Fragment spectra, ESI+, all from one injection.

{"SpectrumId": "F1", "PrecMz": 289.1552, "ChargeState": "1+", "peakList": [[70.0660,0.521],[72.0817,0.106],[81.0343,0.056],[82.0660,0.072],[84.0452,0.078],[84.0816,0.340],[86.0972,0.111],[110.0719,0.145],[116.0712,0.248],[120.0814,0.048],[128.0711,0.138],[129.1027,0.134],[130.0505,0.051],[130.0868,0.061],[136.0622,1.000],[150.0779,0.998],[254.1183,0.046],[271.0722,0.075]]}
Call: Best ion formula, uncertain: C16H21N2O3+. The call may need more than this one scan. Retention 8.2 min.

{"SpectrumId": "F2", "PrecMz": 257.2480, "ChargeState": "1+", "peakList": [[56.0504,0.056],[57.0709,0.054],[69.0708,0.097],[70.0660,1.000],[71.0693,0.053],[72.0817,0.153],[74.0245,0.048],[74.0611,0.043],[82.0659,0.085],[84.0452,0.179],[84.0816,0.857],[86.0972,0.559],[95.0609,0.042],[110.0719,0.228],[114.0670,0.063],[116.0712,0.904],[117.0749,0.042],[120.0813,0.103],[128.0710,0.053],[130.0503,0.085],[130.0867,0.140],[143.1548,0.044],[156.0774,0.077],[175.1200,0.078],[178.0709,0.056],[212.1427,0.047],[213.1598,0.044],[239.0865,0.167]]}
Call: Small ions: 69.0708 C5H9+, 57.0709 C4H9+, 56.0504 C3H6N+. Retention 8.2 min.

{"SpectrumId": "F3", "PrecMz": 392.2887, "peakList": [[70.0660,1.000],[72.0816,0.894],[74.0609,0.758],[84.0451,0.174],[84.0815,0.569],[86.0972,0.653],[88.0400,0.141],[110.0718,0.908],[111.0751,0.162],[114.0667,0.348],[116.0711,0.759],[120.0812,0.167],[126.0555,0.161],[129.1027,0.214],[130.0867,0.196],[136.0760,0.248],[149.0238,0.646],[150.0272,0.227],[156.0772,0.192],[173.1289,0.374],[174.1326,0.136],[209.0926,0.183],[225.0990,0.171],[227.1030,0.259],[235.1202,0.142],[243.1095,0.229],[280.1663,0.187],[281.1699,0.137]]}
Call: Small ions: 156.0772 C6H10N3O2+, 120.0812 C8H10N+, 116.0711 C5H10NO2+, 114.0667 C4H8N3O+, 110.0718 C5H8N3+, 88.0400 C3H6NO2+, 86.0972 C5H12N+, 84.0815 C5H10N+, 84.0451 C4H6NO+, 74.0609 C3H8NO+, 72.0816 C4H10N+, 70.0660 C4H8N+. Retention 8.2 min.

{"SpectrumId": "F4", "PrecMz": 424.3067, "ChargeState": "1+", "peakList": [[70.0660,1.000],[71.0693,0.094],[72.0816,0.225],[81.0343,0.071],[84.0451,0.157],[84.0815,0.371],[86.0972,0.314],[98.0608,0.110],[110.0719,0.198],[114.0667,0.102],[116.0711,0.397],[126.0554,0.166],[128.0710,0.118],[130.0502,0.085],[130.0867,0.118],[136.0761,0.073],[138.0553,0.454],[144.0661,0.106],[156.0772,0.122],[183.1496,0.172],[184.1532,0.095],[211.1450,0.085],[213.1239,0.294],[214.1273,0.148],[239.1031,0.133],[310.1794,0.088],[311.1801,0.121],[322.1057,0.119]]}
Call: Best ion formula, uncertain: C24H42NO5+. (p = 0.83). Retention 8.2 min.
Peak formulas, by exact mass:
- 70.0660 C4H8N+
- 72.0816 C4H10N+
- 81.0343 C5H5O+
- 84.0451 C4H6NO+
- 84.0815 C5H10N+
- 86.0972 C5H12N+
- 98.0608 C5H8NO+
- 116.0711 C5H10NO2+
- 126.0554 C6H8NO2+
- 128.0710 C6H10NO2+
- 130.0502 C5H8NO3+
- 130.0867 C6H12NO2+
- 136.0761 C8H10NO+
- 138.0553 C7H8NO2+
- 144.0661 C6H10NO3+

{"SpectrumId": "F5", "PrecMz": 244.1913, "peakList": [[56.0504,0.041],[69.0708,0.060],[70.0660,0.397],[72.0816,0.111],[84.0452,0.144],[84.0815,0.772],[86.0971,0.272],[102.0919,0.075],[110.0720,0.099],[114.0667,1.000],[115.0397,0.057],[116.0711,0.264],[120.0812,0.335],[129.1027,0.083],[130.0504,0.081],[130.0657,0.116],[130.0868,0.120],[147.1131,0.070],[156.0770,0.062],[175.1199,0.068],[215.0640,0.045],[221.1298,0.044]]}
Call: Ion C13H26NO3+, likely [M+H]+ of C13H25NO3; structure open. Likely class: Carboxylic acids and derivatives. (p = 0.77). Retention 8.2 min.
Peak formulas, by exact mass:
- 56.0504 C3H6N+ (C10H20O3 lost)
- 69.0708 C5H9+ (C8H17NO3 lost)
- 70.0660 C4H8N+ (C9H18O3 lost)
- 72.0816 C4H10N+ (C9H16O3 lost)
- 84.0452 C4H6NO+ (C9H20O2 lost)
- 84.0815 C5H10N+ (C8H16O3 lost)
- 86.0971 C5H12N+ (C8H14O3 lost)
- 102.0919 C5H12NO+ (C8H14O2 lost)
- 115.0397 C5H7O3+ (C8H19N lost)
- 120.0812 C8H10N+ (C5H16O3 lost)
- 130.0504 C5H8NO3+ (C8H18 lost)
- 130.0868 C6H12NO2+ (C7H14O lost)

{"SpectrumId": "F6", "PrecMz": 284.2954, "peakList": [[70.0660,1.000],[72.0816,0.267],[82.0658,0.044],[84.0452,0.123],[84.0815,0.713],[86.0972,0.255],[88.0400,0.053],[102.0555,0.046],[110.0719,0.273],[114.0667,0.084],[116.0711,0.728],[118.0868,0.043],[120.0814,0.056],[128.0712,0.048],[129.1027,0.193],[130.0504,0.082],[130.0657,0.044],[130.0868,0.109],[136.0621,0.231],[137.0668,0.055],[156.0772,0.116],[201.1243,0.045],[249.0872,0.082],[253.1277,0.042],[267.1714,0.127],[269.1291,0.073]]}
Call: Ion C18H38NO+, likely [M+H]+ of C18H37NO; structure open. (p = 0.72). Retention 8.2 min.
Peak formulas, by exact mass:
- 70.0660 C4H8N+
- 72.0816 C4H10N+
- 82.0658 C5H8N+
- 84.0815 C5H10N+
- 86.0972 C5H12N+ (C13H26O lost)

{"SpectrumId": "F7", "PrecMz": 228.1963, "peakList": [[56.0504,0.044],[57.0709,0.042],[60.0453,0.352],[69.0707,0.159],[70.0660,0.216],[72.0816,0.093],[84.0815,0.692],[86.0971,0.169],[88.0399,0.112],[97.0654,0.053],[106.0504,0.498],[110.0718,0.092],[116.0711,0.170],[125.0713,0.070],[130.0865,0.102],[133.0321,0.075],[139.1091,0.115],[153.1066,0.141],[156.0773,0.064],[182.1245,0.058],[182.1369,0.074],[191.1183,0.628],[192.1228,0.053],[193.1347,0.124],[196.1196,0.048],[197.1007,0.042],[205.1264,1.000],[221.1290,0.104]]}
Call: Ion C13H26NO2+, likely [M+H]+ of C13H25NO2; structure open. Much of the strong signal is not assigned to this ion. Retention 8.2 min.

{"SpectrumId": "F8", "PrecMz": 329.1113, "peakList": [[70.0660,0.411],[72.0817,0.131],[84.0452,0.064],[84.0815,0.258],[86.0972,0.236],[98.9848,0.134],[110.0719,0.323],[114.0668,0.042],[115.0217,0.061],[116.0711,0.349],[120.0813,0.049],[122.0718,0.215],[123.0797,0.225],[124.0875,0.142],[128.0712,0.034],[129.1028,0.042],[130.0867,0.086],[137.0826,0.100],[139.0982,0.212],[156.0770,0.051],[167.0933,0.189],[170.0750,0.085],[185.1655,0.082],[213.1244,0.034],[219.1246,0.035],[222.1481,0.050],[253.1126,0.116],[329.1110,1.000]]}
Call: Small ions: 156.0770 C6H10N3O2+, 139.0982 C6H11N4+, 129.1028 C6H13N2O+, 128.0712 C6H10NO2+, 124.0875 C6H10N3+, 122.0718 C6H8N3+, 120.0813 C8H10N+, 116.0711 C5H10NO2+, 86.0972 C5H12N+, 84.0815 C5H10N+, 84.0452 C4H6NO+, 72.0817 C4H10N+, 70.0660 C4H8N+. Retention 8.2 min.

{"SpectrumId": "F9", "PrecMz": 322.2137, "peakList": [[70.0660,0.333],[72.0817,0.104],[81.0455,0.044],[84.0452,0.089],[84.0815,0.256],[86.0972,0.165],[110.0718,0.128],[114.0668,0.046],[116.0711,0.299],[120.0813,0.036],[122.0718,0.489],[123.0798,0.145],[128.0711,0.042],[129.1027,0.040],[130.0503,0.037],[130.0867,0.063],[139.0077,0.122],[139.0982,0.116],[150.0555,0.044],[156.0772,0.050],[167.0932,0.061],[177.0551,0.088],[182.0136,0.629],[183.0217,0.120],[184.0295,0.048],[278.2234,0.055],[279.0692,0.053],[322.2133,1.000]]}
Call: Small ions: 156.0772 C6H10N3O2+, 130.0503 C5H8NO3+, 122.0718 C6H8N3+, 120.0813 C8H10N+, 116.0711 C5H10NO2+, 110.0718 C5H8N3+, 86.0972 C5H12N+, 84.0815 C5H10N+, 84.0452 C4H6NO+, 81.0455 C4H5N2+, 72.0817 C4H10N+, 70.0660 C4H8N+. Retention 8.2 min.

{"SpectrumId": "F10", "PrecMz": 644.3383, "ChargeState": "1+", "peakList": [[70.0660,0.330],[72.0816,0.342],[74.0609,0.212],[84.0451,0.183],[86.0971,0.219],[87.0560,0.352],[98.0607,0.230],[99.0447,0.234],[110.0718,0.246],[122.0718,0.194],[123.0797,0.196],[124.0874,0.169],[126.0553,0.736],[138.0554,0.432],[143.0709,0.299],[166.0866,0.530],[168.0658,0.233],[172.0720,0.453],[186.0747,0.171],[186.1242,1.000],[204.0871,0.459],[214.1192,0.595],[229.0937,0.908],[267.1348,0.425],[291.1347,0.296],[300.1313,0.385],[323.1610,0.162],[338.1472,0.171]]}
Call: Ion C26H46N9O10+, likely [M+H]+ of C26H45N9O10; structure open. This scan alone may not settle the call. (p = 0.78). Retention 8.3 min.
Peak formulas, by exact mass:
- 70.0660 C4H8N+
- 72.0816 C4H10N+
- 74.0609 C3H8NO+
- 84.0451 C4H6NO+
- 86.0971 C5H12N+
- 87.0560 C3H7N2O+
- 98.0607 C5H8NO+
- 99.0447 C5H7O2+
- 110.0718 C5H8N3+
- 122.0718 C6H8N3+
- 123.0797 C6H9N3+•
- 124.0874 C6H10N3+
- 126.0553 C6H8NO2+
- 138.0554 C7H8NO2+
- 143.0709 C7H11O3+
- 166.0866 C9H12NO2+
- 168.0658 C8H10NO3+
- 172.0720 C6H10N3O3+
- 186.1242 C8H16N3O2+
- 204.0871 C8H14NO5+
- 214.1192 C9H16N3O3+
- 267.1348 C13H19N2O4+
- 291.1347 C15H19N2O4+
- 323.1610 C16H23N2O5+

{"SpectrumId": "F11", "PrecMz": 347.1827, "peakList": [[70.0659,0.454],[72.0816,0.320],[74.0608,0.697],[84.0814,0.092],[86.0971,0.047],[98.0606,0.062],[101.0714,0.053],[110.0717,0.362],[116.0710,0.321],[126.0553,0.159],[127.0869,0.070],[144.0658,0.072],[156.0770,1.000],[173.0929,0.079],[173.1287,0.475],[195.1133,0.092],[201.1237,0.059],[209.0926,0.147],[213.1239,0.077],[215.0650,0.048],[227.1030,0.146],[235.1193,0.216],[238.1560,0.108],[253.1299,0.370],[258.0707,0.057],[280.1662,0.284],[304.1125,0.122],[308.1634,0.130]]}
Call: Small ions: 173.0929 C7H13N2O3+, 156.0770 C6H10N3O2+, 144.0658 C6H10NO3+, 116.0710 C5H10NO2+, 110.0717 C5H8N3+, 101.0714 C4H9N2O+, 98.0606 C5H8NO+, 84.0814 C5H10N+, 74.0608 C3H8NO+, 72.0816 C4H10N+, 70.0659 C4H8N+. Tentative formulas, best first: C16H23N6O3+ (93% of fragment height). Retention 8.3 min.

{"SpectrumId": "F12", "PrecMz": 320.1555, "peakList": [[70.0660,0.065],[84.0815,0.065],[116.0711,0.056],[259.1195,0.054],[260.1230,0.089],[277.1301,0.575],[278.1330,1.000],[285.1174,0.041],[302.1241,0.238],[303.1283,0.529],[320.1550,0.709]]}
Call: Best ion formula, uncertain: C14H19N6O3+. What was isolated is the M+1 isotope of that ion. Retention 8.3 min.

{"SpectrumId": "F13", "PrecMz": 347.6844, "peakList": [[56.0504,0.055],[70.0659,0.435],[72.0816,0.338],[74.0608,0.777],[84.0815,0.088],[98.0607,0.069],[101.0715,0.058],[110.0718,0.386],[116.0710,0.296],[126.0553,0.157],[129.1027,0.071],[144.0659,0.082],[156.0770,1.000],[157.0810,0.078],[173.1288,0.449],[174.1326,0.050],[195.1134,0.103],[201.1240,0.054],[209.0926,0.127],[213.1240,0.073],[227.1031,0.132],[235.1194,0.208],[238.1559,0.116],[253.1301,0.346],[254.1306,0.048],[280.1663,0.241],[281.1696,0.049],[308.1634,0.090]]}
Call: Small ions: 144.0659 C6H10NO3+, 116.0710 C5H10NO2+, 110.0718 C5H8N3+, 101.0715 C4H9N2O+, 98.0607 C5H8NO+, 84.0815 C5H10N+, 74.0608 C3H8NO+, 72.0816 C4H10N+, 70.0659 C4H8N+, 56.0504 C3H6N+. Retention 8.3 min.

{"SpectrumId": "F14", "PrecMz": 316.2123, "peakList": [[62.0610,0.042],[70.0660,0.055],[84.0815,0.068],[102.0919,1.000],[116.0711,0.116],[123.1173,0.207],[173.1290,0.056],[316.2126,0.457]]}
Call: Ion C16H30NO5+, likely [M+H]+ of C16H29NO5; structure open. Likely class: Fatty Acyls. (p = 0.88). Retention 8.3 min.
Peak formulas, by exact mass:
- 62.0610 C2H8NO+
- 70.0660 C4H8N+
- 84.0815 C5H10N+
- 102.0919 C5H12NO+
- 116.0711 C5H10NO2+
- 123.1173 C9H15+ (C7H15NO5 lost)
- 316.2126 precursor
Ranked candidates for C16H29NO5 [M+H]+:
- COC(=O)CCC(=O)OCCN1C(C)(C)CC(O)CC1(C)C (0.11)
- CC1(C)CC(OC(=O)CCCC(=O)O)CC(C)(C)N1CCO (in silico) (0.03)
- COC(=O)CCC(=O)OC1CC(C)(C)N(CCO)C(C)(C)C1 (in silico) (0.03)
- not listed (0.83)

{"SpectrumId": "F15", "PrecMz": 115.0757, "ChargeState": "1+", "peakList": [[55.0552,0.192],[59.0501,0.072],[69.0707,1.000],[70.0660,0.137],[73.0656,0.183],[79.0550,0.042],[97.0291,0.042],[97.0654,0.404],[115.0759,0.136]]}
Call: Losses from the precursor: H2O to 97.0654, C2H2O to 73.0656, CH2O2 to 69.0707, C2H4O2 to 55.0552. Small ions: 97.0654 C6H9O+, 73.0656 C4H9O+, 70.0660 C4H8N+, 69.0707 C5H9+, 59.0501 C3H7O+, 55.0552 C4H7+. Retention 8.3 min.

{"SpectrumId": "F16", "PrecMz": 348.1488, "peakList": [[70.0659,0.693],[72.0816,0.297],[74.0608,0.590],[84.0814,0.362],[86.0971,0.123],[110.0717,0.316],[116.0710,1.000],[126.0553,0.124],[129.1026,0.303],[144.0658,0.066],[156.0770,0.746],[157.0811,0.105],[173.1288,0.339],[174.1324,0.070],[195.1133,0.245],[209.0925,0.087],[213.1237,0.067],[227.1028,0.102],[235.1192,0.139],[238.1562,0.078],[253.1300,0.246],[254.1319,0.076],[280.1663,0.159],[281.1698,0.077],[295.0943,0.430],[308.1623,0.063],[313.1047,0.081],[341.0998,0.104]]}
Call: Small ions: 156.0770 C6H10N3O2+, 144.0658 C6H10NO3+, 116.0710 C5H10NO2+, 110.0717 C5H8N3+, 86.0971 C5H12N+, 84.0814 C5H10N+, 74.0608 C3H8NO+, 72.0816 C4H10N+, 70.0659 C4H8N+. Retention 8.3 min.

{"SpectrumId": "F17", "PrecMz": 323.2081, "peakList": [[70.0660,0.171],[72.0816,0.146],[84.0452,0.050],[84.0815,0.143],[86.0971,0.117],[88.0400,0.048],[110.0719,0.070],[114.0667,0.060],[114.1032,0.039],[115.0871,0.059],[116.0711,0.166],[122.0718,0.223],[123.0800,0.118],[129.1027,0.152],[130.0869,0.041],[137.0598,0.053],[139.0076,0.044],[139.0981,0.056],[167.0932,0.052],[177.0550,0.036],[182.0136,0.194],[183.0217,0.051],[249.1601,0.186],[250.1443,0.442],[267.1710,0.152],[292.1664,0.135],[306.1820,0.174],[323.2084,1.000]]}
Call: Losses from the precursor: NH3 to 306.1820, CH5N to 292.1664. Small ions: 139.0981 C6H11N4+, 130.0869 C6H12NO2+, 122.0718 C6H8N3+, 116.0711 C5H10NO2+, 115.0871 C5H11N2O+, 114.0667 C4H8N3O+, 88.0400 C3H6NO2+, 86.0971 C5H12N+, 84.0815 C5H10N+, 84.0452 C4H6NO+, 72.0816 C4H10N+, 70.0660 C4H8N+. Retention 8.3 min.

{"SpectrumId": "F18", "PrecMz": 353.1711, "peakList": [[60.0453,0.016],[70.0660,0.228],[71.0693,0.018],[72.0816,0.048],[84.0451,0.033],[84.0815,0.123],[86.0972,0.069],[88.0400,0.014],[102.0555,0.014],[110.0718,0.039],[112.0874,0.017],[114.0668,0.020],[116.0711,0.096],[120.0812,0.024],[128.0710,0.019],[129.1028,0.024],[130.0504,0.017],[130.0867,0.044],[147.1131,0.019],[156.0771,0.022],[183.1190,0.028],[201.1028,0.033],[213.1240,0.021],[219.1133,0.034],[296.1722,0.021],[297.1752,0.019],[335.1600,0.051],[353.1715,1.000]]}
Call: Tentative formulas, best first: C17H25N2O6+ (77% of fragment height). The first would be C17H24N2O6 as [M+H]+. Assuming C17H25N2O6+: peaks explained: 335.1600 C17H23N2O5+, 219.1133 C12H15N2O2+, 213.1240 C10H17N2O3+, 201.1028 C12H13N2O+, 147.1131 C6H15N2O2+, 130.0867 C6H12NO2+, 130.0504 C5H8NO3+, 129.1028 C6H13N2O+, 128.0710 C6H10NO2+, 120.0812 C8H10N+, 116.0711 C5H10NO2+, 102.0555 C4H8NO2+, 88.0400 C3H6NO2+, 86.0972 C5H12N+, 84.0815 C5H10N+, 84.0451 C4H6NO+, 72.0816 C4H10N+, 70.0660 C4H8N+, 60.0453 C2H6NO+. Retention 8.3 min.

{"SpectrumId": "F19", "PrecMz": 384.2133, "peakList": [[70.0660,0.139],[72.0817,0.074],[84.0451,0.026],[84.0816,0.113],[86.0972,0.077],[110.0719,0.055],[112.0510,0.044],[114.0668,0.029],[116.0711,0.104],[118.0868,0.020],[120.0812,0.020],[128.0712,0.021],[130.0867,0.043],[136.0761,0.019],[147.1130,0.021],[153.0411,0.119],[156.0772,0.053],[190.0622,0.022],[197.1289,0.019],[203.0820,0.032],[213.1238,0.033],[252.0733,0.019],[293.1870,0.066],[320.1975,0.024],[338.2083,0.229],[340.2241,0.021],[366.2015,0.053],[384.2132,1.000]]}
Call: Ion C18H30N3O6+, likely [M+H]+ of C18H29N3O6; structure open. (p = 0.89). Retention 8.4 min.
Peak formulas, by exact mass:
- 70.0660 C4H8N+
- 72.0817 C4H10N+
- 84.0451 C4H6NO+
- 84.0816 C5H10N+
- 86.0972 C5H12N+
- 110.0719 C5H8N3+
- 112.0510 C4H6N3O+
- 114.0668 C4H8N3O+
- 116.0711 C5H10NO2+
- 118.0868 C5H12NO2+
- 120.0812 C8H10N+
- 128.0712 C6H10NO2+
- 130.0867 C6H12NO2+
- 136.0761 C8H10NO+
- 147.1130 C6H15N2O2+
- 156.0772 C6H10N3O2+
- 190.0622 C9H8N3O2+ (C9H22O4 lost)
- 197.1289 C10H17N2O2+ (C8H13NO4 lost)
- 203.0820 C11H11N2O2+ (C7H19NO4 lost)
- 213.1238 C10H17N2O3+ (C8H13NO3 lost)
- 293.1870 C16H25N2O3+ (C2H5NO3 lost)
- 320.1975 C17H26N3O3+ (CH2O2 + H2O lost)
- 338.2083 C17H28N3O4+ (CH2O2 lost)
- 340.2241 C17H30N3O4+ (CO2 lost)
- 384.2132 precursor
Ranked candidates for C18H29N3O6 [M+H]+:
- CCCNC(=O)C1OC1C(=O)NC(C(=O)N1CCCC1C(=O)O)C(C)CC (0.15)
- not listed (0.85)

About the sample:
Organism or sample type: Mus musculus
MS platform: Q-Exactive
Study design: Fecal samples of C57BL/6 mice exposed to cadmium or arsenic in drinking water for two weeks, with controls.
Method: nanoLC Q-Exactive positive DDA
Medium: drinking water
Time: 2 weeks exposure
Strain: C57BL/6
Material: feces
Project: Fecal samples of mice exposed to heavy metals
